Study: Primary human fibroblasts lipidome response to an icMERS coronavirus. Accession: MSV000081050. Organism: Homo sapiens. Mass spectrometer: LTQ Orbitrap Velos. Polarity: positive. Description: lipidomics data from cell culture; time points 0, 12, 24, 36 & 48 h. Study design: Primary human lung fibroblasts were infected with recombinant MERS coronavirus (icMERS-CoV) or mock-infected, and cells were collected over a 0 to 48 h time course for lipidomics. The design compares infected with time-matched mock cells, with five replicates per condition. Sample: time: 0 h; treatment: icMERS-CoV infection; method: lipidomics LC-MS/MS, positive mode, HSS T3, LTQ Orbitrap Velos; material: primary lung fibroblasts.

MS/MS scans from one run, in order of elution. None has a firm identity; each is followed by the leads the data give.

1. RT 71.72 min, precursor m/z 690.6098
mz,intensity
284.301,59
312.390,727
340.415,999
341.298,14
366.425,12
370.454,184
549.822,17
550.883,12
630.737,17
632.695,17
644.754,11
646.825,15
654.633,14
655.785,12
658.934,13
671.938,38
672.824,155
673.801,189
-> Ion formula probably C47H78NO2+. The selected precursor is its M+2 isotope peak.

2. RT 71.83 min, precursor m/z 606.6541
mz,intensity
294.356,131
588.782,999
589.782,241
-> Likely inorganic or metal-containing ion. (p = 0.80)

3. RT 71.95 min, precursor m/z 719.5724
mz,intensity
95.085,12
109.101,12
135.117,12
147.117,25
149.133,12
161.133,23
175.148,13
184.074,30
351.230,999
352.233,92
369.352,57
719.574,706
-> Likely the lipid CE 22:6 (C49H76O2, [M+Na]+). (p = 0.79).
Peaks: 719.574 precursor; 369.352 C27H45+; 351.230 C22H32NaO2+

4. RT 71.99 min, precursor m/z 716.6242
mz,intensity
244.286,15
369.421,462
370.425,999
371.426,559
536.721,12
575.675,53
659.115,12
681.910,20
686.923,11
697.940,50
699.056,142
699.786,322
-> Ion formula probably C49H80NO2+. The selected precursor is its M+2 isotope peak.

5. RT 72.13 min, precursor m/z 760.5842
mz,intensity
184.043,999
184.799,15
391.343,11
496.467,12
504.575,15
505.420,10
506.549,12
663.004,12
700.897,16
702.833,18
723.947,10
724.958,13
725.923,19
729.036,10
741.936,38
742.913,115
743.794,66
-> Ion formula probably C42H83NO8P+. This scan alone may not settle the call. (p = 0.87)

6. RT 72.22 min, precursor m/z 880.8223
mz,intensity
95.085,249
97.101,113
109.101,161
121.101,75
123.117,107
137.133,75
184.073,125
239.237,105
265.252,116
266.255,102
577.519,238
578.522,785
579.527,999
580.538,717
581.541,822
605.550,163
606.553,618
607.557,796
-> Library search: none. No formula scored well. By mass alone: 137.133 C10H17+, 123.117 C9H15+, 121.101 C9H13+, 109.101 C8H13+, 97.101 C7H13+, 95.085 C7H11+.

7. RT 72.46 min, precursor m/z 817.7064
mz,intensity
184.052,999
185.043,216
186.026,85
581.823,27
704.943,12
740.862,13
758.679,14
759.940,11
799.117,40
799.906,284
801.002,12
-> Ion formula probably C47H96N2O6P+. The selected precursor is its M+2 isotope peak. (p = 0.73)

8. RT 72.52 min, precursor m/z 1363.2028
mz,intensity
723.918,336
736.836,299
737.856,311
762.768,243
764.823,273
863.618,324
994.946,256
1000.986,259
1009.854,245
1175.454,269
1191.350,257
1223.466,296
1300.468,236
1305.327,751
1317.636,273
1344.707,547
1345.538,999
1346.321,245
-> Ion formula probably C94H156NO4+. This ion alone may not settle the call.
